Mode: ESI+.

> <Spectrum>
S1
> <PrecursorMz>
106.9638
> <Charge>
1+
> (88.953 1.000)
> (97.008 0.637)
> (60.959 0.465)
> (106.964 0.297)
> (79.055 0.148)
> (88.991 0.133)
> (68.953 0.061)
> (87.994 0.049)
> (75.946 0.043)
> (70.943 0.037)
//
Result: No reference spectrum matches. No formula scored well. Neutral losses: H2O to 88.953, CH2O2 to 60.959. Retention time: 231 s.

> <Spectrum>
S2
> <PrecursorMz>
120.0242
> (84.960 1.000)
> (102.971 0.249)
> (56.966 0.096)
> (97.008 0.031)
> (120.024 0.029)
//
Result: Likely inorganic or metal-containing ion. Retention time: 237 s.

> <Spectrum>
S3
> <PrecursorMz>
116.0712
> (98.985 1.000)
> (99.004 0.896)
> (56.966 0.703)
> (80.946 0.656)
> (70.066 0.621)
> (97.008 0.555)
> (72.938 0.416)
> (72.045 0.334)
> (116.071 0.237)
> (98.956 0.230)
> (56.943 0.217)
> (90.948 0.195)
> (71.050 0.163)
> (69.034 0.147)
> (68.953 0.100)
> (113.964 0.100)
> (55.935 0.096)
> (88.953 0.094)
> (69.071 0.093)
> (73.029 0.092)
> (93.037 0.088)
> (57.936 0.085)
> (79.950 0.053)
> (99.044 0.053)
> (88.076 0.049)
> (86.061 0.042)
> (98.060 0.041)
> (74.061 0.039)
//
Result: Ion C5H10NO2+, likely [M+H]+ of C5H9NO2; structure open. Some main peaks are unassigned, so the spectrum may be mixed. Retention time: 259 s.

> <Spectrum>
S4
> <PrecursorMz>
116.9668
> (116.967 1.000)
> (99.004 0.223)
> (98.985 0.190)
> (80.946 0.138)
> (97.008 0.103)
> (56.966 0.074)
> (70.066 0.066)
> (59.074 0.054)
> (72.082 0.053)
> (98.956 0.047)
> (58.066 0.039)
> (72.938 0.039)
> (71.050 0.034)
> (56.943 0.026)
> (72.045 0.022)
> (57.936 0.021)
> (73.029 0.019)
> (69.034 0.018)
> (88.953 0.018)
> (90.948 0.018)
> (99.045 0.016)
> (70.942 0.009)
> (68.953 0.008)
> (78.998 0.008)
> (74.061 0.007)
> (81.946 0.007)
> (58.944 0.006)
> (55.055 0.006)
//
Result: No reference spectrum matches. No formula scored well. Neutral losses: H2O to 98.956, 2 H2O to 80.946. Retention time: 265 s.

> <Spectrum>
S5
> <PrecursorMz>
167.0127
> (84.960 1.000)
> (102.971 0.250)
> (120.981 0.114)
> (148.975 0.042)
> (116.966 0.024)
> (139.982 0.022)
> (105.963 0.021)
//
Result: Likely inorganic or metal-containing ion. Retention time: 267 s.

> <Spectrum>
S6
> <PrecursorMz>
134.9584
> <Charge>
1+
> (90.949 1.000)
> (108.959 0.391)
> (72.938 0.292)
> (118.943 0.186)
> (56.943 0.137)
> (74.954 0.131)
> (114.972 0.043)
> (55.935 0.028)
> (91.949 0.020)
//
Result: Likely inorganic or metal-containing ion. Retention time: 269 s.

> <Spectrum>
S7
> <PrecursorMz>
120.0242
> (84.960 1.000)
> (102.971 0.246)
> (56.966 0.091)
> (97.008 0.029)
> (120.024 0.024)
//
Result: Likely inorganic or metal-containing ion. Retention time: 272 s.

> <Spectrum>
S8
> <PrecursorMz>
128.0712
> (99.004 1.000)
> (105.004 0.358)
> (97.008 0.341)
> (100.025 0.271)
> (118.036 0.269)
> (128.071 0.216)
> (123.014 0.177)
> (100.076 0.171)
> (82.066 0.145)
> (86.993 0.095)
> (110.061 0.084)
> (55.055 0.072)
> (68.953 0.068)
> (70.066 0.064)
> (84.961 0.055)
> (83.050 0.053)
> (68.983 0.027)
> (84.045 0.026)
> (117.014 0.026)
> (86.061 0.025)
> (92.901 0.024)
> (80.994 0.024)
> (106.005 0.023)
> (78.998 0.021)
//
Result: Best ion formula, uncertain: C6H10NO2+. Another ion of the same compound would help confirm this. Some main peaks are unassigned, so the spectrum may be mixed. Retention time: 273 s.

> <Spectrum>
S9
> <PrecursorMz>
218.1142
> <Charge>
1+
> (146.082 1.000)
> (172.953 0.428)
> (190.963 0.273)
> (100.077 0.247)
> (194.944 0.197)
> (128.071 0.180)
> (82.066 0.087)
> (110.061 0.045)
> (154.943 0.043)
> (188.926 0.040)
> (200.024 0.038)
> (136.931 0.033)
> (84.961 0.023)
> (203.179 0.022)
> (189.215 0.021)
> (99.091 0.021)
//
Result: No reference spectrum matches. No formula scored well. By mass alone: 146.082 C6H12NO3+, 128.071 C6H10NO2+, 100.077 C5H10NO+, 82.066 C5H8N+. Retention time: 275 s.

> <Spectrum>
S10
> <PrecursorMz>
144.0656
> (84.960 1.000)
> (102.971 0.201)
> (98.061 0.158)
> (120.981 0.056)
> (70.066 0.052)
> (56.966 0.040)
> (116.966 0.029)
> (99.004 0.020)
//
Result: Peaks explained: 98.061 C5H8NO+, 70.066 C4H8N+. Ion formula C6H10NO3+; adduct and structure open. Some main peaks are unassigned, so the spectrum may be mixed. Retention time: 284 s.

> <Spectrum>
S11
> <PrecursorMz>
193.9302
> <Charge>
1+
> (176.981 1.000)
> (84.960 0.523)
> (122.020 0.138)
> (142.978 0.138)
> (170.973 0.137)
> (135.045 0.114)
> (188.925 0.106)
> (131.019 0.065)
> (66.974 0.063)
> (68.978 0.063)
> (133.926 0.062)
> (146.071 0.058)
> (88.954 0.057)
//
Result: Likely inorganic or metal-containing ion. Retention time: 306 s.

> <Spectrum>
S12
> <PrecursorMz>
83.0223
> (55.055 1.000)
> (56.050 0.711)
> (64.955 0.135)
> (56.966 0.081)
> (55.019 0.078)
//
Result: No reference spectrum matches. No formula scored well. Retention time: 310 s.

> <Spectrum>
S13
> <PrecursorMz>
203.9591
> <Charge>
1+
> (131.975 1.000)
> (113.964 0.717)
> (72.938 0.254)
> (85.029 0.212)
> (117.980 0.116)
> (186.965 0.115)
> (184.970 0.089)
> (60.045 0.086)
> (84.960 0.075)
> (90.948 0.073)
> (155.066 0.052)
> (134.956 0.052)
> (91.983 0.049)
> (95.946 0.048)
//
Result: Likely inorganic or metal-containing ion. Retention time: 315 s.

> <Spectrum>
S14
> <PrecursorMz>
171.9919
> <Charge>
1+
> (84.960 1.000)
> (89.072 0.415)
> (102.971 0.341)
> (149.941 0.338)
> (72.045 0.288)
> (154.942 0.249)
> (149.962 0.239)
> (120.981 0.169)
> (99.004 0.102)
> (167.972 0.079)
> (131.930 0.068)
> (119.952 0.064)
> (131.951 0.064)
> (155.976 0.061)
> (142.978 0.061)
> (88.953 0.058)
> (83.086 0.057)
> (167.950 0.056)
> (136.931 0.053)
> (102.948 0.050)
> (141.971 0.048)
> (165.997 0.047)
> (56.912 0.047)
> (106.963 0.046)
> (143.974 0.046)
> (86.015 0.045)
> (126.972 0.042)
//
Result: Likely inorganic or metal-containing ion. Retention time: 315 s.

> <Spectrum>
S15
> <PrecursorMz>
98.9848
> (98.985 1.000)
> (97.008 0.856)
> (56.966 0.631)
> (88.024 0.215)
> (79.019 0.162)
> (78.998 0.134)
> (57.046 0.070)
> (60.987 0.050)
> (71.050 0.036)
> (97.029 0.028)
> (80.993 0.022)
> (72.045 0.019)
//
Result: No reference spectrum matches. No formula scored well. Retention time: 316 s.

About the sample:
Sample origin: Equus caballus
Sample: method: dd-MS2 acquisition; health: equine metabolic syndrome; material: blood plasma
Dataset: Metabolomics Workbench ST000244 - GNPS - Metabolomic Diagnosis in Horse
Accession: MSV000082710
